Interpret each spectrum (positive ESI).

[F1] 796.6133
149.0239 4 C8H5O3+
199.1693 31 C12H23O2+
227.1997 100 C14H27O2+
228.2038 17
229.2056 5
255.2314 33 C16H31O2+
256.2362 3
283.2612 8 C18H35O2+
359.2878 3
793.4923 3
796.6153 40 C42H86NO12+ (precursor)
ID: C42H86NO12+; most likely C42H82O12 as [M+NH4]+. No structure assigned. (p = 0.88). Observed at 441 s.
Candidates for C42H82O12 [M+NH4]+, with the chance of each: CCCCCCCCCCCC(=O)OCCOCCOCCOCCOCCOCCOCCOCCOCCOC(=O)CCCCCCCCCCC (0.51) | CCCCCCCCCCCCCC(=O)OCCOCCOCCOCCOCCOCCOCCOCCOCCOC(=O)CCCCCCCCC (in silico) (0.03) | something else (0.46)

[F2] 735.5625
199.1691 19 C12H23O2+
227.2004 100 C14H27O2+
228.2040 16
255.2314 21 C16H31O2+
ID: [M+H]+ of C40H78O11; a weak lead is CCCCCCCCCCCCCCCC(=O)OCCOCCOCCOCCOCCOCCOCCOCCOC(=O)CCCCCCC or something close to it. This scan alone may not settle the call. (p = 0.54). Observed at 448 s.
Candidates for C40H78O11 [M+H]+, with the chance of each: CCCCCCCCCCCCCCCC(=O)OCCOCCOCCOCCOCCOCCOCCOCCOC(=O)CCCCCCC (0.54) | CCCCCCCCCCCCCCCC(=O)OCCOCCOCCOCCOCCOCCOCCOCCOC(=O)C(CC)CCCC (0.08) | something else (0.38)

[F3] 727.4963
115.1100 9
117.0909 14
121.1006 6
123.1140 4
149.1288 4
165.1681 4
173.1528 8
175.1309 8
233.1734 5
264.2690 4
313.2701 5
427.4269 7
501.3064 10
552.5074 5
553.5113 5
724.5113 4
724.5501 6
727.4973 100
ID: By mass alone: 121.1006 C9H13+, 117.0909 C6H13O2+. No confident formula. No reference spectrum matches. Observed at 451 s.

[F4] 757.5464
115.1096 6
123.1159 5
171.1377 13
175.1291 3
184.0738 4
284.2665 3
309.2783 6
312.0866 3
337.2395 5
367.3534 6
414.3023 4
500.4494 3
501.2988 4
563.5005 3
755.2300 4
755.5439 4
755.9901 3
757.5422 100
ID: By mass alone: 171.1377 C10H19O2+, 123.1159 C9H15+. No confident formula. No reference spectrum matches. Observed at 453 s.

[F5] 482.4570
79.0541 4
82.0639 3
236.2360 3
252.2661 9
264.2681 100 C18H34N+
265.2726 16
282.2853 9
283.2837 3
446.4452 5
464.4469 25 C30H58NO2+ (H2O lost)
465.4531 6
ID: A weak lead: Cer 30:1;O2, C30H59NO3, [M+H]+. (p = 0.61). Observed at 458 s.

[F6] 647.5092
199.1689 19 C12H23O2+
200.1727 4
227.2003 100 C14H27O2+
228.2033 15
255.2326 19
256.2359 3
ID: Best ion formula, uncertain: C36H71O9+. Another ion of the same compound would help confirm this. (p = 0.90). Observed at 466 s.

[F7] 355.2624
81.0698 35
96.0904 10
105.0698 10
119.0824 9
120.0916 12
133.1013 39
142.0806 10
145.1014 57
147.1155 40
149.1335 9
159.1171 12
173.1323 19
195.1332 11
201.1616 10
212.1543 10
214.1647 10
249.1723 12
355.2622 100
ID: Composition C24H35O2+; not identified further. Observed at 472 s.

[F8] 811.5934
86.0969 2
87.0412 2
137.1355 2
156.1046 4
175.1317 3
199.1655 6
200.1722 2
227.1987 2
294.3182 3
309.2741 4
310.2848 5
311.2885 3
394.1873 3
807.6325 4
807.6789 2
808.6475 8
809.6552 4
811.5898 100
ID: By mass alone: 86.0969 C5H12N+. No confident formula. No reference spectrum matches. Observed at 483 s.

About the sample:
Species: Homo sapiens
MS platform: maXis
Method: maXis QTOF LC-MS
Treatment: diet with more than 30 types of plants
Data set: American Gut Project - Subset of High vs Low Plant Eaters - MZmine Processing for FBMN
